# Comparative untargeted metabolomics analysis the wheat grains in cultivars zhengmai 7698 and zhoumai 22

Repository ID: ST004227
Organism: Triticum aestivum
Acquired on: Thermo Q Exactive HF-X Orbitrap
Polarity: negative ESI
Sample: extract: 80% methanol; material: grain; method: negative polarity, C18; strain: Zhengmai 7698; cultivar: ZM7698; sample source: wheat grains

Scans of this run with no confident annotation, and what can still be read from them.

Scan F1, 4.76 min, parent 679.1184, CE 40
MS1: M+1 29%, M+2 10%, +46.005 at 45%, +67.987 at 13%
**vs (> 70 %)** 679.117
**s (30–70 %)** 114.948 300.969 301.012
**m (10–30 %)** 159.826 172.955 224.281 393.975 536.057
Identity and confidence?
Likely inorganic or metal-containing ion.

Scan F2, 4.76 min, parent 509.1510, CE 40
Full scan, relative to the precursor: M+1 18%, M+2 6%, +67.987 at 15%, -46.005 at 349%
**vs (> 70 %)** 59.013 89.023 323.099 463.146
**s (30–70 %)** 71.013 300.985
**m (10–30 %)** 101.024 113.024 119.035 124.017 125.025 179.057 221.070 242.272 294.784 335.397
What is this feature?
Ion formula C20H29O15-; adduct and structure open.

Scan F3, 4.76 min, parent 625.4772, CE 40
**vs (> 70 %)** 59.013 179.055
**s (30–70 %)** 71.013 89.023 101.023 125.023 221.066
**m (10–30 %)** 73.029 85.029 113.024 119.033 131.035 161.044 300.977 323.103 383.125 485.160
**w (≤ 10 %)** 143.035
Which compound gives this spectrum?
No formula scored well. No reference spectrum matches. The spectrum may be mixed.

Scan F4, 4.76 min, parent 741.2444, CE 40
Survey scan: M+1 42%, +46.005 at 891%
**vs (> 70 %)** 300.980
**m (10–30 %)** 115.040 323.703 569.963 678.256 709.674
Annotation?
Best ion formula, uncertain: C30H45O21-. Another ion of the same compound would help confirm this. Some main peaks are unassigned, so the spectrum may be mixed.

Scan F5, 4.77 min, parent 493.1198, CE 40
**vs (> 70 %)** 493.118 [C19H25O15- precursor]
**s (30–70 %)** 125.023 [C6H5O3-] 168.006 [C7H4O5-•] 300.975
**m (10–30 %)** 59.013 [C2H3O2-] 89.024 [C3H5O3-] 149.997 301.016 323.102
**w (≤ 10 %)** 71.013 [C3H3O2-] 159.080 [C11H11O-] 159.097 198.000 372.020
Which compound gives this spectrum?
Best ion formula, uncertain: C19H25O15-. The spectrum may be mixed.
Possible structures for C19H26O15 [M-H]- (probability): O=C(O)c1cc(OC2OC(CO)C(O)C(O)C2O)c(O)c(OC2OC(CO)C(O)C(O)C2O)c1: 0.17; O=C(O)c1cc(O)c(O)c(OC2OC(COC3OC(CO)C(O)(CO)C3O)C(O)C(O)C2O)c1: 0.09; not listed: 0.74

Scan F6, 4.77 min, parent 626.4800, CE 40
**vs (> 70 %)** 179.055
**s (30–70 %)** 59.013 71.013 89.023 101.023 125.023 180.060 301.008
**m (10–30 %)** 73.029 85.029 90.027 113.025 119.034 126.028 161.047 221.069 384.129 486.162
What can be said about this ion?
No formula scored well. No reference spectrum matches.

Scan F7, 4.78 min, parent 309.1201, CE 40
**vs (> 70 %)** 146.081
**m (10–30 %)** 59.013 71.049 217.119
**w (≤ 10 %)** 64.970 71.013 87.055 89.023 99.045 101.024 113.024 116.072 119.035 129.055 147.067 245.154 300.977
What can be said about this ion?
Formula candidates: C13H17N4O5- (score 0.36, explains 69%). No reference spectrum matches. The spectrum may be mixed.

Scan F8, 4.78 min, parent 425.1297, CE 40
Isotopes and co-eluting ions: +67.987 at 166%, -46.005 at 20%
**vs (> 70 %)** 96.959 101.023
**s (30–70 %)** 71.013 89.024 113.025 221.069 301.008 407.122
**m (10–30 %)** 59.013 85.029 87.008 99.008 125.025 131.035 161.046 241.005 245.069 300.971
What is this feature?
Best ion formula, uncertain: C16H25O13-. Another ion of the same compound would help confirm this.

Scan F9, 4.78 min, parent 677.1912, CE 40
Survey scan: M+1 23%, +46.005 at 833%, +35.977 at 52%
**vs (> 70 %)** 300.988 [C3H9O16-]
**s (30–70 %)** 243.052
**m (10–30 %)** 71.013 [C3H3O2-] 153.018 [C7H5O4-] 183.028 [C8H7O5-] 400.685 482.238
What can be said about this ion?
Best ion formula, uncertain: C26H38NaO19-. Another ion of the same compound would help confirm this.

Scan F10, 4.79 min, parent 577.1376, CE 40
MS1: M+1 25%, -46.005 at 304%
**vs (> 70 %)** 213.960
**s (30–70 %)** 112.985 [C2F3O2-] 213.986
**m (10–30 %)** 68.995 [CF3-] 225.964 300.976 301.018 [C11H9O10-]
**w (≤ 10 %)** 59.013 [C2H3O2-] 109.029 [C6H5O2-] 472.284 555.598
Which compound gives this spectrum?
Best ion formula, uncertain: C21H28F3O15-. Another ion of the same compound would help confirm this.

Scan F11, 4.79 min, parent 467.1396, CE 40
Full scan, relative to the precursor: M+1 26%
**vs (> 70 %)** 125.023 [C6H5O3-]
**s (30–70 %)** 214.100
**m (10–30 %)** 59.013 [C2H3O2-] 89.023 [C3H5O3-] 101.024 [C4H5O3-] 179.055 [C6H11O6-] 214.127 300.986
**w (≤ 10 %)** 56.990 69.010 71.013 [C3H3O2-] 78.017 97.029 [C5H5O2-] 113.024 [C5H5O3-] 119.034 [C4H7O4-] 161.047 221.068 405.195
What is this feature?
Ion C18H27O14-, likely [M-H]- of C18H28O14; structure open.

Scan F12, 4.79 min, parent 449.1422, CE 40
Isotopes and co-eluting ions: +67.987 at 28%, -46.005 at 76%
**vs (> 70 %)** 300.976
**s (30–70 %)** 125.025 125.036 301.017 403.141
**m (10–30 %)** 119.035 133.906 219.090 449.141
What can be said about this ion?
Best ion formula, uncertain: C16H30ClO12-. Another ion of the same compound would help confirm this.

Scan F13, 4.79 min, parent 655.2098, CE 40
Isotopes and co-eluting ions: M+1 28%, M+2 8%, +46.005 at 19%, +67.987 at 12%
**vs (> 70 %)** 59.013 [C2H3O2-] 89.023 [C3H5O3-] 179.055 [C6H11O6-]
**s (30–70 %)** 71.013 [C3H3O2-] 101.023 [C4H5O3-] 113.024 [C5H5O3-] 125.023 [C6H5O3-] 221.069
**m (10–30 %)** 73.029 [C3H5O2-] 85.029 [C4H5O2-] 87.008 [C3H3O3-] 119.035 [C4H7O4-] 131.035 [C5H7O4-] 161.047 301.001 383.125 485.158
**w (≤ 10 %)** 383.280
Identity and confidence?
Best ion formula, uncertain: C26H39O19-.

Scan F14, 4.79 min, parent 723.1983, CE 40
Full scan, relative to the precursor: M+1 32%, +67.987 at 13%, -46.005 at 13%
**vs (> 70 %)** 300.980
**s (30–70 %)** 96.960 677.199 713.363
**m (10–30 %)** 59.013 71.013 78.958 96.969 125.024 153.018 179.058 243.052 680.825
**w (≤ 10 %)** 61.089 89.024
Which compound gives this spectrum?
Best ion formula, uncertain: C27H40NaO21-. Another ion of the same compound would help confirm this.

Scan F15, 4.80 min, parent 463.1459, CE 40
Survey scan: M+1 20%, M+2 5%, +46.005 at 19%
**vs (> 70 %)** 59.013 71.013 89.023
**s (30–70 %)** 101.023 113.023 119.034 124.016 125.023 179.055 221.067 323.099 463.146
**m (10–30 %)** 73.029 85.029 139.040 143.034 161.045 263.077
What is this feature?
Losses from the precursor: C12H20O10 to 139.040. No formula scored well. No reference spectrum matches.

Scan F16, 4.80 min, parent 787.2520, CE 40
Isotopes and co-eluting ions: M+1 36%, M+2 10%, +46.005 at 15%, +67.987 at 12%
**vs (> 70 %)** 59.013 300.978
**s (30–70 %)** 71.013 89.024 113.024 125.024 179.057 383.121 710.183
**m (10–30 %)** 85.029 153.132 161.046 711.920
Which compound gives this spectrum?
Best ion formula, uncertain: C31H47O23-. A better scan would help confirm this.

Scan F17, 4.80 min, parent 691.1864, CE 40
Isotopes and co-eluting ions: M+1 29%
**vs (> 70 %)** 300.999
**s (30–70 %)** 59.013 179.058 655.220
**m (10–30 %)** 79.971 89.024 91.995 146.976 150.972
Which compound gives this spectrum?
Best ion formula, uncertain: C26H40ClO19-. Another ion of the same compound would help confirm this.

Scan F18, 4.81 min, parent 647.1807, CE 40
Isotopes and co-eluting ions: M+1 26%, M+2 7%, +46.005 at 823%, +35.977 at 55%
**vs (> 70 %)** 214.895 243.048 647.179 [C25H36NaO18- precursor]
**s (30–70 %)** 71.013 [C3H3O2-] 153.016 [C5H6NaO4-]
**m (10–30 %)** 59.013 [C2H3O2-] 101.024 [C4H5O3-] 113.024 [C5H5O3-] 123.008 124.016 [C6H4O3-•] 125.024 [C6H5O3-] 138.032 141.017 151.002 165.018 [C8H5O4-] 183.028 [C8H7O5-] 301.004 485.132 [C14H29O18-]
Which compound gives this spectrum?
Ion C25H36NaO18-, likely [M+Na-2H]- of C25H38O18; structure open. Another ion of the same compound would help confirm this.

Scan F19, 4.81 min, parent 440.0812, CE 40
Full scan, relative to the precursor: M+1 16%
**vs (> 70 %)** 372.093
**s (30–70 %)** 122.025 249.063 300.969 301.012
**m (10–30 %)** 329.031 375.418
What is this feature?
Best ion formula, uncertain: C16H19NNaO12-. Another ion of the same compound would help confirm this.

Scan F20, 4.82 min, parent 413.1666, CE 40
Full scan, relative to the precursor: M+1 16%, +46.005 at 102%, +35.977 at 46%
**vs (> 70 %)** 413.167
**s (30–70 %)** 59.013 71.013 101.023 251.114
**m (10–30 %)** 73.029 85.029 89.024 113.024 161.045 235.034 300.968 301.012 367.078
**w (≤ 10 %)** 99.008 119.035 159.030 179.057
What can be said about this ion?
No formula scored well. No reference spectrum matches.

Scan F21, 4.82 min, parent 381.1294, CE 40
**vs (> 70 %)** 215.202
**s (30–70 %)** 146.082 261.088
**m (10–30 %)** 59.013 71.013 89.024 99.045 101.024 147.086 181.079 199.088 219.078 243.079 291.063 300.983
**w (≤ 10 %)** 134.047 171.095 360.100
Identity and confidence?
No formula scored well. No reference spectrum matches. The spectrum may be mixed.

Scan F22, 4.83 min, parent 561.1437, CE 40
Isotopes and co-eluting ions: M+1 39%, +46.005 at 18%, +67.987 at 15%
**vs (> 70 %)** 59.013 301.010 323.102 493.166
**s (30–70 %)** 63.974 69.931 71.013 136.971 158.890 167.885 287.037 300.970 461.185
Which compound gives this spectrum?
Best ion formula, uncertain: C21H30NaO16-. Another ion of the same compound would help confirm this.

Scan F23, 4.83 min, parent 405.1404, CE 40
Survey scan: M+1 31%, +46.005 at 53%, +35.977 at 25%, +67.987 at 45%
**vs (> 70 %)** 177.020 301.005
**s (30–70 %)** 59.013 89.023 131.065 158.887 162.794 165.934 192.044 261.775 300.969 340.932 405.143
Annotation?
Ion formula C17H25O11-; adduct and structure open. A better scan would help confirm this. Some main peaks are unassigned, so the spectrum may be mixed.

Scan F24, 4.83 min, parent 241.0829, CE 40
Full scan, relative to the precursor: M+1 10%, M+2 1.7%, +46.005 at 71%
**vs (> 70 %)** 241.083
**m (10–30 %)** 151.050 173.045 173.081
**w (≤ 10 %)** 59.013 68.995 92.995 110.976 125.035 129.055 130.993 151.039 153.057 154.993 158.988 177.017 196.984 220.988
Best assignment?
Formula candidates: C10H13N2O5- (score 0.65, explains 44%). If right, neutral C10H14N2O5, [M-H]-. If C10H13N2O5-: assigned ions: 177.017 C9H5O4-, 173.081 C8H13O4-, 173.045 C7H9O5-, 151.050 C7H7N2O2-, 151.039 C8H7O3-, 129.055 C6H9O3-, 125.035 C5H5N2O2-, 59.013 C2H3O2-. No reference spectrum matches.

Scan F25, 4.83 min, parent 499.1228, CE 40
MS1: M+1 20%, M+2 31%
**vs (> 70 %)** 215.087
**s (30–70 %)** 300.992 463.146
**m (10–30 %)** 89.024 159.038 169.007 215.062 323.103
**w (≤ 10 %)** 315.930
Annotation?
Ion formula C19H28ClO13-; adduct and structure open. Another ion of the same compound would help confirm this.
